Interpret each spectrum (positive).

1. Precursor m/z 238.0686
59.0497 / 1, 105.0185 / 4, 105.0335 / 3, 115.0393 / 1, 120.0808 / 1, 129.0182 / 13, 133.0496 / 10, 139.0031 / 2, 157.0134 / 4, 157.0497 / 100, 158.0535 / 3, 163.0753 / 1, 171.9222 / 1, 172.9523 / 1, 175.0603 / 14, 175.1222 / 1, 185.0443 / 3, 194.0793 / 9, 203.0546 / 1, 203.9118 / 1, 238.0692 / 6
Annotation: Ion formula probably C9H13NNaO5+. This ion alone may not settle the call. Estimated probability 0.90. Elutes at 0.6 min.
Peaks:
129.0182 C5H5O4+
133.0496 C5H9O4+
157.0134 C6H5O5+ loss of C3H8NNa
157.0497 C7H9O4+ loss of C2H4NNaO
175.0603 C7H11O5+ loss of C2H2NNa
194.0793 C8H13NNaO3+ loss of CO2
238.0692 C9H13NNaO5+ (precursor)

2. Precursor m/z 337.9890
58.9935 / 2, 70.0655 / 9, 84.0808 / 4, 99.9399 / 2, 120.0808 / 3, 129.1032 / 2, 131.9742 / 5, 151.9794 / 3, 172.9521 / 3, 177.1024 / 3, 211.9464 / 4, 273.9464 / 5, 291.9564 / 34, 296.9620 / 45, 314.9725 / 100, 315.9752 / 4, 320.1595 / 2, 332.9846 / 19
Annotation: Likely inorganic or metal-containing ion. Estimated probability 0.65. Elutes at 0.7 min.

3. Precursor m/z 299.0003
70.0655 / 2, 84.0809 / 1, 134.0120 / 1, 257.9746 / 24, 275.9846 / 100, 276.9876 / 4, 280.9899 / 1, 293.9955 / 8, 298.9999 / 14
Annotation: Likely inorganic or metal-containing ion. Estimated probability 0.80. Elutes at 0.7 min.

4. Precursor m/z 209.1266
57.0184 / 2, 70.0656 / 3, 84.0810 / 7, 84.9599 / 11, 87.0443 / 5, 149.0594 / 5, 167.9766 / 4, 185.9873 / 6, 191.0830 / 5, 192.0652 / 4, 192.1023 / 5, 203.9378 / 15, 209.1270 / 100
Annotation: Ion formula probably C9H18N2NaO2+. This ion alone may not settle the call. Elutes at 0.7 min.

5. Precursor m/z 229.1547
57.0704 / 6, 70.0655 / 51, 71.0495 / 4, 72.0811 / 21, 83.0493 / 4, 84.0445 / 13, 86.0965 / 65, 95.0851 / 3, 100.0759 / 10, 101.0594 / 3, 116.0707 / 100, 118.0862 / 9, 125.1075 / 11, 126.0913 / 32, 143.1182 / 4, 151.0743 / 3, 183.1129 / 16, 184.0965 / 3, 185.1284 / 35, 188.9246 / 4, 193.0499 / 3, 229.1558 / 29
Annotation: Ion C11H21N2O3+, likely [M+H]+ of C11H20N2O3; structure open. Likely class: Carboxylic acids and derivatives. Estimated probability 0.90. Elutes at 0.7 min.
Peaks:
57.0704 C4H9+
70.0655 C4H8N+
72.0811 C4H10N+
84.0445 C4H6NO+
86.0965 C5H12N+
100.0759 C5H10NO+
116.0707 C5H10NO2+
118.0862 C5H12NO2+
125.1075 C7H13N2+
126.0913 C7H12NO+
143.1182 C7H15N2O+ loss of C4H6O2
183.1129 C9H15N2O2+ loss of C2H6O
185.1284 C9H17N2O2+ loss of C2H4O
229.1558 C11H21N2O3+ (precursor)

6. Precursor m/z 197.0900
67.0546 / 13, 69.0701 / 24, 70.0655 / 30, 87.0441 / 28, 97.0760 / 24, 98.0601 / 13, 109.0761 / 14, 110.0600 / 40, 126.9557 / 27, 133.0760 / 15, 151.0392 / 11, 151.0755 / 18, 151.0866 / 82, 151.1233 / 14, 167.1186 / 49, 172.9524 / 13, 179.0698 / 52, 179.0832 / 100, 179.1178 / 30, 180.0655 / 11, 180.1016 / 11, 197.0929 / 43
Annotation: Ion formula probably C7H14N2NaO3+. This spectrum alone may not be enough to confirm it. Elutes at 0.7 min.

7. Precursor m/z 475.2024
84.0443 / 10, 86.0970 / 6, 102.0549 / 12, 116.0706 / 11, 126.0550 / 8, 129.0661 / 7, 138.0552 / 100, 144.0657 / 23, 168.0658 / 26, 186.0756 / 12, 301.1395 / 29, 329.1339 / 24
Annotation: Composition C19H31N4O10+; not identified further. Likely class: Carboxylic acids and derivatives. Estimated probability 0.99. Elutes at 0.7 min.
Chance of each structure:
(NAM)-Aq, CC(=O)NC1C(O)OC(CO)C(O)C1OC(C)C(=O)NC(C)C(=O)NC(CCC(=O)O)C(N)=O as [M+H-H2O]+: 23%
CC(=O)NC1C2OCC(O2)C(O)C1OC(C)C(=O)NC(C)C(=O)NC(CCC(=O)O)C(N)=O as [M+H]+ (in silico): 8%
CC(=O)NC(C=O)C(OC(C)C(=O)NC(C)C(=O)NC(CCC(=O)O)C(N)=O)C(O)C(O)CO as [M+H-H2O]+: 3%
none of these: 66%
Peaks:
84.0443 C4H6NO+
86.0970 C5H12N+
102.0549 C4H8NO2+
116.0706 C5H10NO2+
126.0550 C6H8NO2+
129.0661 C5H9N2O2+
138.0552 C7H8NO2+
144.0657 C6H10NO3+
168.0658 C8H10NO3+
186.0756 C8H12NO4+
301.1395 C13H21N2O6+
329.1339 C14H21N2O7+

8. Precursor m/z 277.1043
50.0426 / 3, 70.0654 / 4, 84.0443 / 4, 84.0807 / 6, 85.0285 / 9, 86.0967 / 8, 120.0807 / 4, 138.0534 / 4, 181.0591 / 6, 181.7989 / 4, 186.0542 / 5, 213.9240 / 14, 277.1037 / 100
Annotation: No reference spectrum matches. No confident formula. Low-mass fragments fit 120.0807 C8H10N+, 86.0967 C5H12N+, 85.0285 C4H5O2+, 84.0807 C5H10N+, 84.0443 C4H6NO+, 70.0654 C4H8N+. Commonly read as 120.0807 (phenylalanine immonium), 86.0967 (leucine or isoleucine immonium), 84.0807 (lysine or pipecolate immonium), though other structures fit. Elutes at 0.7 min.

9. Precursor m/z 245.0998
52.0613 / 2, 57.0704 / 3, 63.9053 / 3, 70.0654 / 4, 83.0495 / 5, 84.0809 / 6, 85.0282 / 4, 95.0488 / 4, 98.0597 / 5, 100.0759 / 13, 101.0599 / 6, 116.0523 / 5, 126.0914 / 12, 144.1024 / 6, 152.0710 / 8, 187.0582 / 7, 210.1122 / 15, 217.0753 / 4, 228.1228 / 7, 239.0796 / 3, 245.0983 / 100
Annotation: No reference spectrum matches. No confident formula. Low-mass fragments fit 152.0710 C8H10NO2+, 101.0599 C5H9O2+, 100.0759 C5H10NO+, 85.0282 C4H5O2+, 84.0809 C5H10N+, 83.0495 C5H7O+, 70.0654 C4H8N+, 57.0704 C4H9+. Commonly read as 84.0809 (lysine or pipecolate immonium), 70.0654 (proline immonium), though other structures fit. Elutes at 0.7 min.

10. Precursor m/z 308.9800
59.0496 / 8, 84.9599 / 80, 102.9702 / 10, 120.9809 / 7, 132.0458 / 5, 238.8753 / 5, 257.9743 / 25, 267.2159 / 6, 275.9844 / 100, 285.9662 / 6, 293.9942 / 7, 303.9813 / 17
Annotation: Likely inorganic or metal-containing ion. Estimated probability 0.65. Elutes at 0.7 min.

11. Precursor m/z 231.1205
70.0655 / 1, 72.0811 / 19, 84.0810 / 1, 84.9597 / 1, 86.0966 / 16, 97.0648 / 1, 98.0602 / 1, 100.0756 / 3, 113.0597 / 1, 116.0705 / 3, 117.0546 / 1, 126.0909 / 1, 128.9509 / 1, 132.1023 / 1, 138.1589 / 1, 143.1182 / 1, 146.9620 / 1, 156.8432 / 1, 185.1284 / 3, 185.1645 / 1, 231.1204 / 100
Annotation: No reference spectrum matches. No confident formula. Low-mass fragments fit 86.0966 C5H12N+, 72.0811 C4H10N+, 70.0655 C4H8N+. Commonly read as 86.0966 (leucine or isoleucine immonium), though other structures fit. Elutes at 0.8 min.

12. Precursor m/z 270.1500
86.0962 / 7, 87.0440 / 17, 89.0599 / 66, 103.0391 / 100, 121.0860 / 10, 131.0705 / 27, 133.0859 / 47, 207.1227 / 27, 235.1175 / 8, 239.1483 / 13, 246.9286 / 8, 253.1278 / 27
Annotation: Ion formula probably C17H20NO2+. This spectrum alone may not be enough to confirm it. Much of the strong signal is not assigned to this ion. Elutes at 0.8 min.

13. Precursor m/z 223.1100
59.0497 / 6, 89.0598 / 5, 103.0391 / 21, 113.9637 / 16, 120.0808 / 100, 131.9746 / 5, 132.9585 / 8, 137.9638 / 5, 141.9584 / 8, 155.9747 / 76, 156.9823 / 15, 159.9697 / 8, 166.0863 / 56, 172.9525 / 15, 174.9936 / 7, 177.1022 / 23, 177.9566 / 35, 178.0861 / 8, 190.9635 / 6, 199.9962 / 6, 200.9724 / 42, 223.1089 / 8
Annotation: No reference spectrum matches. No confident formula. Low-mass fragments fit 103.0391 C4H7O3+, 89.0598 C4H9O2+, 59.0497 C3H7O+. Elutes at 0.8 min.

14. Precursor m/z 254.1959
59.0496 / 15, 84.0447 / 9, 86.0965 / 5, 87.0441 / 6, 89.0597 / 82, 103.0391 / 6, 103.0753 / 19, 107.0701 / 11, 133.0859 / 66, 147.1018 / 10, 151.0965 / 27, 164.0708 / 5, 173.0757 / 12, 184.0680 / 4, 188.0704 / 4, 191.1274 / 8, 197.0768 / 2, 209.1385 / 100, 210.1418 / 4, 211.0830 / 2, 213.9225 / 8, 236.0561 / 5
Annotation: Ion C11H28NO5+, likely [M+NH4]+ of C11H24O5; structure open. Likely class: Organooxygen compounds. Estimated probability 0.76. Elutes at 0.8 min.
Chance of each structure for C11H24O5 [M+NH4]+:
2-[2-[2-(1-ethoxypropan-2-yloxy)ethoxy]ethoxy]ethanol, CCOCC(C)OCCOCCOCCO: 15%
CCOC(C)COCCOCCOCCO (in silico): 7%
none of these: 78%
Peaks:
59.0496 C3H7O+
87.0441 C4H7O2+
89.0597 C4H9O2+
103.0391 C4H7O3+
103.0753 C5H11O2+
107.0701 C4H11O3+
133.0859 C6H13O3+
151.0965 C6H15O4+
191.1274 C9H19O4+ loss of C2H9NO
209.1385 C9H21O5+ loss of C2H7N

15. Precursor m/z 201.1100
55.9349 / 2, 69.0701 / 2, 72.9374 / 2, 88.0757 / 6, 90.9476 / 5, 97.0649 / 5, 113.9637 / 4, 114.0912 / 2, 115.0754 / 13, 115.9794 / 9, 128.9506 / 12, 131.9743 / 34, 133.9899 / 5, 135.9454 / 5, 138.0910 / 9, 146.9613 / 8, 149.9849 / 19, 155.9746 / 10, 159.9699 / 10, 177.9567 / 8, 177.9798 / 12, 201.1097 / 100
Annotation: Composition C8H18NaO4+; not identified further. This ion alone may not settle the call. Elutes at 0.8 min.

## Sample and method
Sample origin: Homo sapiens
MS platform: Q Exactive
Extract: 80% methanol
Material: saliva
Time: 10:00 h
Title: SEED - Saliva Dataset
Accession: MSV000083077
